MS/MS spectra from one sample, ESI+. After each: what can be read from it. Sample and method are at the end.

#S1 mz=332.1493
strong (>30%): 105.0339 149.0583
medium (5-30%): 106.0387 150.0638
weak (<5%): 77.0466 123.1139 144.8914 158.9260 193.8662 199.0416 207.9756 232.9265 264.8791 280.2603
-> C18H18O5, seen as [M+NH4]+; assigned to Diethylene glycol dibenzoate, O=C(OCCOCCOC(=O)c1ccccc1)c1ccccc1. A better scan would help confirm this. (p = 0.91). Observed at 13.8 min.
Assigned peaks: 105.0339: C7H5O+ benzoyl | 149.0583: C9H9O2+ (piece *CCOC(=O)c1ccccc1)
Ranked candidates for C18H18O5 [M+NH4]+: Diethylene glycol dibenzoate, O=C(OCCOCCOC(=O)c1ccccc1)c1ccccc1: 0.91 | other: 0.09

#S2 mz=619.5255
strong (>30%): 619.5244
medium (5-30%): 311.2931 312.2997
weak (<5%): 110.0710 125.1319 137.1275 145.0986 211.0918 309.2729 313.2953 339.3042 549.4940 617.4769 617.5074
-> Ion formula probably C39H71O5+. A better scan would help confirm this. Observed at 12.9 min.

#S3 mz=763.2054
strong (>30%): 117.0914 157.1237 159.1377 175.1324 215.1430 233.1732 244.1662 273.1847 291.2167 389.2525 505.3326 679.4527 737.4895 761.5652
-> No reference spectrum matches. Formula: undetermined. Low-mass fragments fit 159.1377 C9H19O2+, 117.0914 C6H13O2+. Observed at 12.9 min.

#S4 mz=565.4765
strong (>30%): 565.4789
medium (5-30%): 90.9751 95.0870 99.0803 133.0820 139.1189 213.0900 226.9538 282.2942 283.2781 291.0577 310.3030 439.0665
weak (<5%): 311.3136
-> Ion formula probably C33H66NaO5+. Another ion of the same compound would help confirm this. Observed at 12.9 min.

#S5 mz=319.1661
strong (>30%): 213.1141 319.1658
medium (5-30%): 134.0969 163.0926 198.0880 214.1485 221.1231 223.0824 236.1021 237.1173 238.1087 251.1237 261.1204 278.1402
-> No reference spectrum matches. Tentative formulas, best first: C14H27N2O4S+, score 0.09. Observed at 13.2 min.

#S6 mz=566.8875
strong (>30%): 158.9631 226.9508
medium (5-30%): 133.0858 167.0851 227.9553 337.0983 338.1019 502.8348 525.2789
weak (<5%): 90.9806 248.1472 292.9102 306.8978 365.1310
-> Reads as salt cluster ion (C8O8F12Na5+). (p = 0.86). Observed at 13.3 min.

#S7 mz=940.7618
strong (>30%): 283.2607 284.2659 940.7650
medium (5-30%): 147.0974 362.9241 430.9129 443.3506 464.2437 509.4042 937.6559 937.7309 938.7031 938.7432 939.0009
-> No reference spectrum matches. Formula: undetermined. Observed at 13.1 min.

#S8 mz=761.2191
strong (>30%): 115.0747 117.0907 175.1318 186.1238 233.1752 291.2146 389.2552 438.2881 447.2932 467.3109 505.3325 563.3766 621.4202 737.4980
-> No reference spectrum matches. Formula: undetermined. Low-mass fragments fit 117.0907 C6H13O2+. Observed at 13.0 min.

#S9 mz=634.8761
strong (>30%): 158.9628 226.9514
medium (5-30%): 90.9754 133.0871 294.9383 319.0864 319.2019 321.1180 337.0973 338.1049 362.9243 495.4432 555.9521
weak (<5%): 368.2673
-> Likely inorganic or metal-containing ion. A better scan would help confirm this. (p = 0.78). Observed at 13.3 min.

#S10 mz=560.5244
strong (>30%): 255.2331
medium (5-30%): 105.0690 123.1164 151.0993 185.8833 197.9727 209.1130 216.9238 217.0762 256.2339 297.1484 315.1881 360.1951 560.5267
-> Composition C33H70NO5+; not identified further. A better scan would help confirm this. Observed at 13.1 min.

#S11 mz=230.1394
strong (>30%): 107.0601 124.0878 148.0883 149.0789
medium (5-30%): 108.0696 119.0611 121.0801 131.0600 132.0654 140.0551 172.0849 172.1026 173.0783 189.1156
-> Composition C12H16N5+; not identified further. A better scan would help confirm this. Observed at 13.2 min.

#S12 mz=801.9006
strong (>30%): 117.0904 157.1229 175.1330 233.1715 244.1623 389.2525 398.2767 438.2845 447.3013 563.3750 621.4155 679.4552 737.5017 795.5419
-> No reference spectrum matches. Formula: undetermined. Observed at 13.1 min.

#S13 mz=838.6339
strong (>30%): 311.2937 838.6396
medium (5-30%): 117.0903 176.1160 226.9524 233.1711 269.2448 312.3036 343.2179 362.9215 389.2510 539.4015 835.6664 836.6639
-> Ion formula probably C46H89NNaO10+. Another ion of the same compound would help confirm this. Observed at 12.9 min.

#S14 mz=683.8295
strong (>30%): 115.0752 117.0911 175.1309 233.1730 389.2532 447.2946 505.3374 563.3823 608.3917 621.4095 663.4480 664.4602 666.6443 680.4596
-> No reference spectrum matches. Formula: undetermined. Low-mass fragments fit 117.0911 C6H13O2+, 115.0752 C6H11O2+. Observed at 12.9 min.

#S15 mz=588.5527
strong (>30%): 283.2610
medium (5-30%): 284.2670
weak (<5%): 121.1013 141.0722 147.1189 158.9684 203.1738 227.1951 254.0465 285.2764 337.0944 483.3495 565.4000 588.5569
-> Likely formula C35H70O5 ([M+NH4]+, ion C35H74NO5+). (p = 0.84). Observed at 13.0 min.
Assigned peaks: 121.1013: C9H13+ | 283.2610: C18H35O2+ | 588.5569: C35H74NO5+ (precursor)
Ranked candidates for C35H70O5 [M+NH4]+: 2-[2-(2-tridecoxyethoxy)ethoxy]ethyl hexadecanoate, CCCCCCCCCCCCCCCC(=O)OCCOCCOCCOCCCCCCCCCCCCC: 0.52 | other: 0.48

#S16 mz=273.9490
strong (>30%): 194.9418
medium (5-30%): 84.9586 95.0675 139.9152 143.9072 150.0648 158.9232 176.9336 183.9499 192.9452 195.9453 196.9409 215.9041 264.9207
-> Likely inorganic or metal-containing ion. (p = 0.65). Observed at 13.4 min.

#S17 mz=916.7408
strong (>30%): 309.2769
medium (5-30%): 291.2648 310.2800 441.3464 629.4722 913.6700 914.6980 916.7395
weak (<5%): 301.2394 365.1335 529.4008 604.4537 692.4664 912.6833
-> Ion formula probably C59H98NO6+. A better scan would help confirm this. (p = 0.71). Observed at 13.0 min.
Assigned peaks: 309.2769: C20H37O2+ | 529.4008: C37H53O2+ | 604.4537: C36H62NO6+ | 916.7395: C59H98NO6+ (precursor)

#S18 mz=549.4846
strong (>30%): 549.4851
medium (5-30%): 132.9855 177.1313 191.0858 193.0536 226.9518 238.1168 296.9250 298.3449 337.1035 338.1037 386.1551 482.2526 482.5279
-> Ion formula probably C33H66NaO4+. Another ion of the same compound would help confirm this. Observed at 13.1 min.

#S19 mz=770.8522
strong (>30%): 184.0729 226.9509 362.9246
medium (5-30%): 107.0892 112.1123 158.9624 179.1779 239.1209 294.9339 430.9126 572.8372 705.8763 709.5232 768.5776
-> Reads as salt cluster ion (C11H7O18F6Na10+). A better scan would help confirm this. (p = 0.87). Observed at 13.3 min.

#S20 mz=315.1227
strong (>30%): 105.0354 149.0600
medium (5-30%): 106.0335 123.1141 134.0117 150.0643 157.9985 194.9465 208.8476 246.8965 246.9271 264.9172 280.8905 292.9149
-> Composition C18H19O5+; not identified further. Much of the strong signal is not assigned to this ion. Observed at 13.6 min.

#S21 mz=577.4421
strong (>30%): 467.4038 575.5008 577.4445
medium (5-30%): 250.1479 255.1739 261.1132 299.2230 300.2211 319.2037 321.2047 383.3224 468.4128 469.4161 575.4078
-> Ion formula probably C33H62NaO6+. A better scan would help confirm this. Observed at 13.0 min.

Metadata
Organism: Homo sapiens
Instrument: maXis
Study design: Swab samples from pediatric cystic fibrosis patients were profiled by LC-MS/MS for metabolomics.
Method: maXis LC-MS/MS
Clinical group: pediatric cystic fibrosis
Title: Pediatric CF samples
